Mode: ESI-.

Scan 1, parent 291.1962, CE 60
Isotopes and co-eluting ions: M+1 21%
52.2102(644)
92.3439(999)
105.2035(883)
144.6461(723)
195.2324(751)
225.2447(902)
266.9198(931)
Ion formula probably C18H27O3-. A better scan would help confirm this. Some main peaks are unassigned, so the spectrum may be mixed. Eluted at 477 s.

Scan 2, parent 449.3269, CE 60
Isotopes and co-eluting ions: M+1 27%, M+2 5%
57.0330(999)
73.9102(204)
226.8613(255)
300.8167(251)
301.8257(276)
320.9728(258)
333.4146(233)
Ion formula probably C27H45O5-. A better scan would help confirm this. Some main peaks are unassigned, so the spectrum may be mixed. Eluted at 481 s.

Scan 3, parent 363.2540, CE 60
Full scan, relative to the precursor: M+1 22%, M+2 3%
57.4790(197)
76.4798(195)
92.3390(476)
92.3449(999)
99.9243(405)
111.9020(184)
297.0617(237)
Ion formula probably C22H35O4-. Some main peaks are unassigned, so the spectrum may be mixed. Eluted at 496 s.

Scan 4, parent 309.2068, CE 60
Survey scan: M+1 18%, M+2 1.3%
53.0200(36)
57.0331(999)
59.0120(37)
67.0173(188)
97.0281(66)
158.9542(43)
Ion formula probably C18H29O4-. Some main peaks are unassigned, so the spectrum may be mixed. Eluted at 477 s.

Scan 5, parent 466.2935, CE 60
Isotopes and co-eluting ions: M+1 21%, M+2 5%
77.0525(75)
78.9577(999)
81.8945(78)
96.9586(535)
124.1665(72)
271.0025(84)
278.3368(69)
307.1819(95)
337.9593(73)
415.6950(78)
Ion formula probably C22H45NO7P-. Eluted at 498 s.

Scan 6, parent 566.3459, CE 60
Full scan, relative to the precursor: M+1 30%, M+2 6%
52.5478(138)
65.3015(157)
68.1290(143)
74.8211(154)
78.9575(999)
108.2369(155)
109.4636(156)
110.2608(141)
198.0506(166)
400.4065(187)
Ion formula probably C27H53NO9P-. Some main peaks are unassigned, so the spectrum may be mixed. Eluted at 496 s.

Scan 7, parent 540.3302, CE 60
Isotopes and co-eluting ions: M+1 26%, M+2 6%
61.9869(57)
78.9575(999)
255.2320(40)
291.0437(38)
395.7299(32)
Ion formula probably C25H51NO9P-. Some main peaks are unassigned, so the spectrum may be mixed. Eluted at 472 s.

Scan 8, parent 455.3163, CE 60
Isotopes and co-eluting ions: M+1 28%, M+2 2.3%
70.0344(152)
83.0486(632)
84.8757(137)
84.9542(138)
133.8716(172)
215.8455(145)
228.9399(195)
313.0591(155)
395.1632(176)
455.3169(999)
Ion formula probably C29H43O4-. A better scan would help confirm this. Some main peaks are unassigned, so the spectrum may be mixed. Eluted at 487 s.

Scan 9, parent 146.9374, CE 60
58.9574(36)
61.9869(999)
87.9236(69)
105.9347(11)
Likely inorganic or metal-containing ion. (p = 0.80) The spectrum may be mixed. Eluted at 481 s.

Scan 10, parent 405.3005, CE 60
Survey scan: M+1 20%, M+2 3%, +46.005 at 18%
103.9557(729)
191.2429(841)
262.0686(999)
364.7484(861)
Ion formula probably C25H41O4-. Some main peaks are unassigned, so the spectrum may be mixed. Eluted at 492 s.

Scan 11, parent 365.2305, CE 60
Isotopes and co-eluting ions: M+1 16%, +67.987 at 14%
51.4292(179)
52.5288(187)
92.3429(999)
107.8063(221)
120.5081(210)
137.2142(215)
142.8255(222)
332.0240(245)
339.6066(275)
Ion formula probably C19H34NaO5-. Another ion of the same compound would help confirm this. Some main peaks are unassigned, so the spectrum may be mixed. Eluted at 501 s.

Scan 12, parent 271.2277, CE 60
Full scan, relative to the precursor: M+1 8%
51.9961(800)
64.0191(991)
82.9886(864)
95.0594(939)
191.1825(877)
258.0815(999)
Ion formula probably C16H31O3-. Some main peaks are unassigned, so the spectrum may be mixed. Eluted at 503 s.

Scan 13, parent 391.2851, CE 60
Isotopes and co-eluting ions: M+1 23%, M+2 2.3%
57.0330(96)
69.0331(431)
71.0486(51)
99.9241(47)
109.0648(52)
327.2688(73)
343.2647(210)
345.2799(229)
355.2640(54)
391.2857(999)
Ion formula C24H39O4-; adduct and structure open. Eluted at 483 s.

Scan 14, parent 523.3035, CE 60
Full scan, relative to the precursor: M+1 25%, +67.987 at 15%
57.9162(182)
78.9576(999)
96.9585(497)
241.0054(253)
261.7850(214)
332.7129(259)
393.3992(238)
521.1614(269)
Ion formula probably C25H48O9P-. Some main peaks are unassigned, so the spectrum may be mixed. Eluted at 492 s.

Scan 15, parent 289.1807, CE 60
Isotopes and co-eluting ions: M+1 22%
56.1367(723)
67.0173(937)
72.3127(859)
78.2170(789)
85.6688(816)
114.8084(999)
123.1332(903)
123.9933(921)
Ion formula probably C18H25O3-. Some main peaks are unassigned, so the spectrum may be mixed. Eluted at 492 s.

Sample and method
Sample origin: Rattus norvegicus
MS platform: Thermo Q Exactive Orbitrap
This injection: health: CCl4-induced liver fibrosis; dose: 100 mg/kg body weight; time: 2 weeks; material: feces; chromatography: Reversed phase; ACQUITY UPLC HSS T3 (100 x 2.1mm, 1.8um)
Data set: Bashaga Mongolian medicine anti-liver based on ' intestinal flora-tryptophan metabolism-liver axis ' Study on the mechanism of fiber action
